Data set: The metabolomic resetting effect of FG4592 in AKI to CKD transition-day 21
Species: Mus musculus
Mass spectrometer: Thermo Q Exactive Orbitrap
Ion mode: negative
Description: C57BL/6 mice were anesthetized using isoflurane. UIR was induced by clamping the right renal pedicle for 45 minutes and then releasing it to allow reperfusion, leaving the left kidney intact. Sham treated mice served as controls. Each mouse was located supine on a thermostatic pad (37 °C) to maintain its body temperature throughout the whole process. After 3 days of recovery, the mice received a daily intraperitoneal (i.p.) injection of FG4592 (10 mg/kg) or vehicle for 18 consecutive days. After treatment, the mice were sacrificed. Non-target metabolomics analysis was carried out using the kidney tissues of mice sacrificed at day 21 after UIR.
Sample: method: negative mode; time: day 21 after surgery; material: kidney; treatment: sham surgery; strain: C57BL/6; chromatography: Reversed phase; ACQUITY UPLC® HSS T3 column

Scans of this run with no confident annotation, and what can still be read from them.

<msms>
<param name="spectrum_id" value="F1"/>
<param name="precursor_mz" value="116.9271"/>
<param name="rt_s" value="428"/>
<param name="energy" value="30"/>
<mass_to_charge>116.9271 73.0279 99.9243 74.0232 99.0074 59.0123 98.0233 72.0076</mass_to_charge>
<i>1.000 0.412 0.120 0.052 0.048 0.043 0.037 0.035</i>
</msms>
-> No annotation.

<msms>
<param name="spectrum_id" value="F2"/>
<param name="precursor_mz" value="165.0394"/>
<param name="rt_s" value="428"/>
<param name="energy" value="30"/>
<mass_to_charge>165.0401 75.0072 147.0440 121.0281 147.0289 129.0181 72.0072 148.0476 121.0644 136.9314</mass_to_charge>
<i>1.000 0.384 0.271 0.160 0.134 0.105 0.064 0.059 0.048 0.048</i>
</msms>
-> Ion formula C5H9O6-; adduct and structure open.

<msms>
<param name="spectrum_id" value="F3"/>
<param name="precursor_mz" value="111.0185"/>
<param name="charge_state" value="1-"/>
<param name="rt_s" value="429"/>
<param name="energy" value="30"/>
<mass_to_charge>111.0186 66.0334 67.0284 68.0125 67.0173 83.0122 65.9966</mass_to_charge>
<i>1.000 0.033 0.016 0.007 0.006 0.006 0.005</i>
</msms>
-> Likely formula C4H4N2O2 ([M-H]-, ion C4H3N2O2-).

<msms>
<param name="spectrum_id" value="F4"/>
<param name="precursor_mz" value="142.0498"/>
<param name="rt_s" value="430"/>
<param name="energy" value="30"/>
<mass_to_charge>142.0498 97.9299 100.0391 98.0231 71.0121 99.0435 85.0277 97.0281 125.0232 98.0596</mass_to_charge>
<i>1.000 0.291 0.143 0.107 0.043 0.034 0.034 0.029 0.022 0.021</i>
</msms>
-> Likely formula C6H9NO3 ([M-H]-, ion C6H8NO3-). Estimated probability 0.82.
Fragment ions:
  142.0498 precursor
  125.0232 C6H5O3- loss of NH3
  100.0391 C4H6NO2- loss of C2H2O
  99.0435 C5H7O2- loss of HNCO
  98.0596 C5H8NO- loss of CO2
  98.0231 C4H4NO2- loss of C2H4O
  97.0281 C5H5O2- loss of CH3NO
  85.0277 C4H5O2- loss of C2H3NO
  71.0121 C3H3O2- loss of C3H5NO

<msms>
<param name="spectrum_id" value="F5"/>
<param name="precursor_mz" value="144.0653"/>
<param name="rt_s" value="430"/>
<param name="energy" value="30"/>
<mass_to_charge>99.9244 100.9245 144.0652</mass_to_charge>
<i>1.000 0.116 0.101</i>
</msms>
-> Ion formula C6H10NO3-; adduct and structure open. Much of the strong signal is not assigned to this ion. The spectrum may be mixed.

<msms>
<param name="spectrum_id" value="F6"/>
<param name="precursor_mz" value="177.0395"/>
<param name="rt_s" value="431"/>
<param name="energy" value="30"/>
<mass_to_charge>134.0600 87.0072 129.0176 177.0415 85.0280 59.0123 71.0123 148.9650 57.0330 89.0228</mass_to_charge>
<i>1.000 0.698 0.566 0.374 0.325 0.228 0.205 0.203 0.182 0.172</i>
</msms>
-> Ion formula C6H9O6-; adduct and structure open. Estimated probability 1.00.
Fragment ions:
  129.0176 C5H5O4- loss of CH4O2
  89.0228 C3H5O3- loss of C3H4O3
  87.0072 C3H3O3- loss of C3H6O3
  85.0280 C4H5O2- loss of C2H4O4
  71.0123 C3H3O2- loss of C3H6O4
  59.0123 C2H3O2- loss of C4H6O4
  57.0330 C3H5O- loss of C3H4O5

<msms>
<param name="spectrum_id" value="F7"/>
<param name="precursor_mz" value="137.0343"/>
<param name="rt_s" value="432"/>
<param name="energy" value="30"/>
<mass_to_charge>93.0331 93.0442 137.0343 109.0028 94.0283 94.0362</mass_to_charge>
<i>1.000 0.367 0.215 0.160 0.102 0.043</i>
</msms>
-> Best ion formula, uncertain: C6H5N2O2-. The spectrum may be mixed.

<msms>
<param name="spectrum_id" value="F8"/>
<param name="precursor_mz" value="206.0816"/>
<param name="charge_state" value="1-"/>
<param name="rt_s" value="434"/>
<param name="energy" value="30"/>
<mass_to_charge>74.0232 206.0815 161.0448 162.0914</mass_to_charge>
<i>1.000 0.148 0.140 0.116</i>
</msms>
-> [M-H]- of C11H13NO3; best candidate, uncertain: Phenylpropionylglycine, O=C(O)CNC(=O)CCc1ccccc1. Class: Carboxylic acids and derivatives. Estimated probability 0.57.
Fragment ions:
  206.0815 precursor
  162.0914 C10H12NO- loss of CO2
  74.0232 C2H4NO2- loss of C9H8O
Chance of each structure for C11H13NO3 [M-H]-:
  Phenylpropionylglycine, O=C(O)CNC(=O)CCc1ccccc1: 0.57
  none of these: 0.43

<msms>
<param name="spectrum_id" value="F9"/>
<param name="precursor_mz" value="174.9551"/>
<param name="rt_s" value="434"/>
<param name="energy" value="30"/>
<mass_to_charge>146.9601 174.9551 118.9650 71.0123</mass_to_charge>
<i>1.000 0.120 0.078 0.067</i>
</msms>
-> Likely inorganic or metal-containing ion. Estimated probability 0.80.

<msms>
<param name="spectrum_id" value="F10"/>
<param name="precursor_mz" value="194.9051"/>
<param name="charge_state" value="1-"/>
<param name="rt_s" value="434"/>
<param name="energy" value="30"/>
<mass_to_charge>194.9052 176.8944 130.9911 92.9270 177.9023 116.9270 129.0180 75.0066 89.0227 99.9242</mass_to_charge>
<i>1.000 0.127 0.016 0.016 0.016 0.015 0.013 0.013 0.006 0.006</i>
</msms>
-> Likely inorganic or metal-containing ion. Estimated probability 0.80.

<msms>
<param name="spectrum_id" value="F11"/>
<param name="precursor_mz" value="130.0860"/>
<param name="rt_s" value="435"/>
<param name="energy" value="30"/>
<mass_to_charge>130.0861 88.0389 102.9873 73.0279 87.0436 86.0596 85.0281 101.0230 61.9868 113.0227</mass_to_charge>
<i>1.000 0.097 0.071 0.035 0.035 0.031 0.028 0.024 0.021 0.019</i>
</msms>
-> Best ion formula, uncertain: C6H12NO2-. Estimated probability 0.89.
Fragment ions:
  130.0861 precursor
  88.0389 C3H6NO2- loss of C3H6
  87.0436 C4H7O2- loss of C2H5N
  86.0596 C4H8NO- loss of C2H4O
  85.0281 C4H5O2- loss of C2H7N
  73.0279 C3H5O2- loss of C3H7N

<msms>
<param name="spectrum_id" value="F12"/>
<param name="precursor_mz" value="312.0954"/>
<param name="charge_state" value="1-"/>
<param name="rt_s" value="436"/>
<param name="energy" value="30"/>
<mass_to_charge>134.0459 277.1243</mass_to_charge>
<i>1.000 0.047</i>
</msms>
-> [M+HCOO]- of C10H13N5O4; a weak lead is Adenosine, Nc1ncnc2c1ncn2C1OC(CO)C(O)C1O or something close to it. A better scan would help confirm this. Estimated probability 0.59.
Chance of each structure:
  Adenosine, Nc1ncnc2c1ncn2C1OC(CO)C(O)C1O as [M+HCOO]-: 0.30
  2-(6-aminopurin-7-yl)-5-(hydroxymethyl)oxolane-3,4-diol, Nc1ncnc2ncn(C3OC(CO)C(O)C3O)c12 as [M+HCOO]-: 0.04
  4-(6-aminopurin-9-yl)-2-(hydroxymethyl)oxolane-3,4-diol, Nc1ncnc2c1ncn2C1(O)COC(CO)C1O as [M+HCOO]-: 0.03
  2-(hydroxymethyl)-5-(2-imino-1H-purin-9-yl)oxolane-3,4-diol, N=c1nc2c(c[nH]1)ncn2C1OC(CO)C(O)C1O as [M+HCOO]-: 0.03
  2-(6-aminopurin-9-yl)oxy-6-(hydroxymethyl)oxane-3,4,5-triol, Nc1ncnc2c1ncn2OC1OC(CO)C(O)C(O)C1O as [M-H]-: 0.03
  none of these: 0.57

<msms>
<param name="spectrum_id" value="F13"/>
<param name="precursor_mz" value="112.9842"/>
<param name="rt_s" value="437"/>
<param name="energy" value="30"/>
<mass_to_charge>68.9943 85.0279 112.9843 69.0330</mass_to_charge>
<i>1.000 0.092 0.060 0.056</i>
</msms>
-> Likely Trifluoroacetic acid, O=C(O)C(F)(F)F (C2HF3O2, [M-H]-). Class: Carboxylic acids and derivatives. Estimated probability 0.81.
Fragment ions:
  112.9843 precursor
  68.9943 CF3- loss of CO2
Chance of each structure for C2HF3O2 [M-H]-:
  Trifluoroacetic acid, O=C(O)C(F)(F)F: 0.81
  none of these: 0.19

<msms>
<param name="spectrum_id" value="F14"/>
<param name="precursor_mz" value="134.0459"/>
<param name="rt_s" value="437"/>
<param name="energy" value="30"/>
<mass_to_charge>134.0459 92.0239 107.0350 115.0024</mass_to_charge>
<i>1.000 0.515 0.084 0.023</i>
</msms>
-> Precursor loses HCN to 107.0350.

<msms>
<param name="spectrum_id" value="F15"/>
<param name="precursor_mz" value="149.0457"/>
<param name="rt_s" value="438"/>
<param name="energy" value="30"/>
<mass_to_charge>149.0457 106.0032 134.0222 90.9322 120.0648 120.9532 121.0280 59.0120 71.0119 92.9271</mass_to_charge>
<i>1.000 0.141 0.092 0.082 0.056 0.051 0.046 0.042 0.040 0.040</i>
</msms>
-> Best ion formula, uncertain: C6H5N4O-. Estimated probability 0.64.
Fragment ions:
  149.0457 precursor
  106.0032 C4N3O- loss of C2H5N

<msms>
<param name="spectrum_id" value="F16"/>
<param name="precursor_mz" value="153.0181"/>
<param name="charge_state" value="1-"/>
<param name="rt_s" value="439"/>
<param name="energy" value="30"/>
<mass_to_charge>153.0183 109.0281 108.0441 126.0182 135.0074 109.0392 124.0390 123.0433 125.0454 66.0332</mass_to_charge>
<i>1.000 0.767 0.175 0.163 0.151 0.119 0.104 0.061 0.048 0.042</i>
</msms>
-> Likely formula C7H6O4 ([M-H]-, ion C7H5O4-). Class: Benzene and substituted derivatives. Estimated probability 0.86.
Fragment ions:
  153.0183 precursor
  109.0281 C6H5O2- loss of CO2
Chance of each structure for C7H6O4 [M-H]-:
  2-hydroxy-4-oxocyclohexa-1,5-diene-1-carboxylic acid, O=C1C=CC(C(=O)O)=C(O)C1: 0.16
  2,3-Dihydroxybenzoic acid, O=C(O)c1cccc(O)c1O: 0.04
  2,6-Dihydroxybenzoic acid, O=C(O)c1c(O)cccc1O: 0.04
  none of these: 0.76

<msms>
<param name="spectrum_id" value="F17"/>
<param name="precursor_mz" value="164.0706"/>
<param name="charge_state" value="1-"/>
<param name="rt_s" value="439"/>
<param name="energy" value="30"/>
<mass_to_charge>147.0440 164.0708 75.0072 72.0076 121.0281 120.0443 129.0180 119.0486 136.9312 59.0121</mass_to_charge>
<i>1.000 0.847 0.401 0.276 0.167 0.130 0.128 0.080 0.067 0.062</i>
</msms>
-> [M-H]- of C9H11NO2; best candidate, uncertain: Phenylalanine, NC(Cc1ccccc1)C(=O)O. Class: Carboxylic acids and derivatives. Estimated probability 0.53.
Fragment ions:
  164.0708 precursor
  147.0440 C9H7O2- loss of NH3
  121.0281 C7H5O2- loss of C2H5N
  120.0443 C7H6NO- loss of C2H4O
  119.0486 C8H7O- loss of CH3NO
  72.0076 C2H2NO2- loss of C7H8
  59.0121 C2H3O2- loss of C7H7N
Chance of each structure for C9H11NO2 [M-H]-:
  Phenylalanine, NC(Cc1ccccc1)C(=O)O: 0.53
  none of these: 0.47

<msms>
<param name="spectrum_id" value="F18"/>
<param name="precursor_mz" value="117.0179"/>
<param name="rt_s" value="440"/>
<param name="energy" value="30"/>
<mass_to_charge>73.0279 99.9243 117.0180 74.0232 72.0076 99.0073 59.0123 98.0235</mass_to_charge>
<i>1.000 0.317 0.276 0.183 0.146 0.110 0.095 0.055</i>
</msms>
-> Precursor loses CO2 to 73.0279. Fragments with one fitting formula: 73.0279 C3H5O2-, 72.0076 C2H2NO2-, 59.0123 C2H3O2-. The spectrum may be mixed.

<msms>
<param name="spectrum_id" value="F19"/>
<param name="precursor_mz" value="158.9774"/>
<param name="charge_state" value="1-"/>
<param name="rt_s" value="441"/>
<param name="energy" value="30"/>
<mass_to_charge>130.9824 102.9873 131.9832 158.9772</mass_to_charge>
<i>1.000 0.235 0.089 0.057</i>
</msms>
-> Probably not a sample metabolite as such: magnesium adduct ion, MgC3H3O6-. Estimated probability 0.86.

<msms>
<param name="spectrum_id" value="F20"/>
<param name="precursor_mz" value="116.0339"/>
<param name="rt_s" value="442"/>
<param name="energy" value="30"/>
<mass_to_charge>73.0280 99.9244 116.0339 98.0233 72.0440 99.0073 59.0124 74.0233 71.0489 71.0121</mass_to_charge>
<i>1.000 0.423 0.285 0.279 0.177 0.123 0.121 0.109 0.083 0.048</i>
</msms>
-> Precursor loses HNCO to 73.0280. Fragments with one fitting formula: 74.0233 C2H4NO2-, 73.0280 C3H5O2-, 72.0440 C3H6NO-, 59.0124 C2H3O2-. The spectrum may be mixed.

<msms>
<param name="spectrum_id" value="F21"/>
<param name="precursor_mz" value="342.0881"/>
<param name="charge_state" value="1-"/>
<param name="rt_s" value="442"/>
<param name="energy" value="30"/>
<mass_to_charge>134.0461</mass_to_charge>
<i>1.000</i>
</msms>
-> Best ion formula, uncertain: C12H16N5O5S-. Estimated probability 0.82.
Fragment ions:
  134.0461 C5H4N5-

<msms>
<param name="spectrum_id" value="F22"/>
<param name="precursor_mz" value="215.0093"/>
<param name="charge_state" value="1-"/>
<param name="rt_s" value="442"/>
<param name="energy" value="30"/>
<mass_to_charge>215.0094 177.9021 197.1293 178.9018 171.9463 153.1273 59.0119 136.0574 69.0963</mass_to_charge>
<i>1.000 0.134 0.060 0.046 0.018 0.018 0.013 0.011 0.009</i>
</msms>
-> Likely inorganic or metal-containing ion. Estimated probability 0.80.

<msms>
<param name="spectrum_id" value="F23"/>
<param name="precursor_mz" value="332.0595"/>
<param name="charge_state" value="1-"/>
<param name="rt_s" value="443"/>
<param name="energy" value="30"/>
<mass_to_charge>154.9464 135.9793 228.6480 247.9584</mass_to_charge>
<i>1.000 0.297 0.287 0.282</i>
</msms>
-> [M+Cl]- of C11H15N5O3S; a weak lead is 5'-methylthioadenosine, CSCC1OC(n2cnc3c(N)ncnc32)C(O)C1O or something close to it. This ion alone may not settle the call. Estimated probability 0.61.
Fragment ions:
  135.9793 C3H3ClNO3- loss of C8H12N4S

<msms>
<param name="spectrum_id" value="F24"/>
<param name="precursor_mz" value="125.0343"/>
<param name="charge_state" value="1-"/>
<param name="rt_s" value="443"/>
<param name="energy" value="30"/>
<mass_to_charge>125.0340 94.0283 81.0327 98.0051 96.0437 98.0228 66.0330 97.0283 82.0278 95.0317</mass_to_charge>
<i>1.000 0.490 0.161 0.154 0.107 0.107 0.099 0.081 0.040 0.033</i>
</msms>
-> Likely formula C5H6N2O2 ([M-H]-, ion C5H5N2O2-).

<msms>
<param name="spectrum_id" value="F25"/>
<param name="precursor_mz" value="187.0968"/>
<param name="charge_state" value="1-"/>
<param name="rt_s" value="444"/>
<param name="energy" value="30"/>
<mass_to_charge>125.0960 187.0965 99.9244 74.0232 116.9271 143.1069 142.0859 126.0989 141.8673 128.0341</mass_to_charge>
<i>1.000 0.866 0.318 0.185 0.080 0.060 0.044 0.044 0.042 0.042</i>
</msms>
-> [M-H]- of C9H16O4; a weak lead is Azelaic acid, O=C(O)CCCCCCCC(=O)O or something close to it. Class: Fatty Acyls. Estimated probability 0.53.
Fragment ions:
  187.0965 precursor
  143.1069 C8H15O2- loss of CO2
  125.0960 C8H13O- loss of CH2O3
Chance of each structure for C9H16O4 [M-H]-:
  Azelaic acid, O=C(O)CCCCCCCC(=O)O: 0.30
  3,4-dimethylheptanedioic acid, CC(CCC(=O)O)C(C)CC(=O)O: 0.10
  3,5-dimethylheptanedioic acid, CC(CC(=O)O)CC(C)CC(=O)O: 0.03
  none of these: 0.57

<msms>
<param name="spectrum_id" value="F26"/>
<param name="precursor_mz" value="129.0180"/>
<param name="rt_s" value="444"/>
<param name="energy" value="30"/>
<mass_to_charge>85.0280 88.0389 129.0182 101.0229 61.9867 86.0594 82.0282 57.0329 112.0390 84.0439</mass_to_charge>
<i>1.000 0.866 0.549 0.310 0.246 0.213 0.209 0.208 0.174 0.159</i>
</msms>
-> Best ion formula, uncertain: C5H5O4-. Possibly formed in the source. The spectrum may be mixed.

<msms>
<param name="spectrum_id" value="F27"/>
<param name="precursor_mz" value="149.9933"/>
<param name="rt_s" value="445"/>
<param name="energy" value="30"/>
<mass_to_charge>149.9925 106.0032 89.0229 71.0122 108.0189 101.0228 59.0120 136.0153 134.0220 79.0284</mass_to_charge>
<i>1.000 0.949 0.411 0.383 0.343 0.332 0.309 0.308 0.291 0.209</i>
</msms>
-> Precursor loses CO2 to 106.0032. Fragments with one fitting formula: 89.0229 C3H5O3-, 71.0122 C3H3O2-, 59.0120 C2H3O2-. Often a marker: 89.0229 (lactate); isomers are possible.

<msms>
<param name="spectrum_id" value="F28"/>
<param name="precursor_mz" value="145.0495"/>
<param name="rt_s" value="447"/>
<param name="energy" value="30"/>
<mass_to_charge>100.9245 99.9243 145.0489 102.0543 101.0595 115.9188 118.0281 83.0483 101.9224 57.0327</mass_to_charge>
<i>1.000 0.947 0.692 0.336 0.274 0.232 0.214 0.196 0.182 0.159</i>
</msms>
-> Fragments with one fitting formula: 57.0327 C3H5O-. The spectrum may be mixed.

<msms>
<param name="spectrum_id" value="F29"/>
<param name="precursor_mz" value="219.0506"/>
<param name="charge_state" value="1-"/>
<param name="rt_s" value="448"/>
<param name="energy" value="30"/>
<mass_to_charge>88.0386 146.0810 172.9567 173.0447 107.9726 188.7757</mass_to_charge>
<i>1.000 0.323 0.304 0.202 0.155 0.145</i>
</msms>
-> Precursor loses CH2O2 to 173.0447. Fragments with one fitting formula: 88.0386 C3H6NO2-.

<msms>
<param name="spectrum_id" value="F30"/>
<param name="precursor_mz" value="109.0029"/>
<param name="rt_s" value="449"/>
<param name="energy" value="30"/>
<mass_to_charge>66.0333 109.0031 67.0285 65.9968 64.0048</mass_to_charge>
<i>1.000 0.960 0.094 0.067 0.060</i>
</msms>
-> Best ion formula, uncertain: C4HN2O2-. Possibly formed in the source.
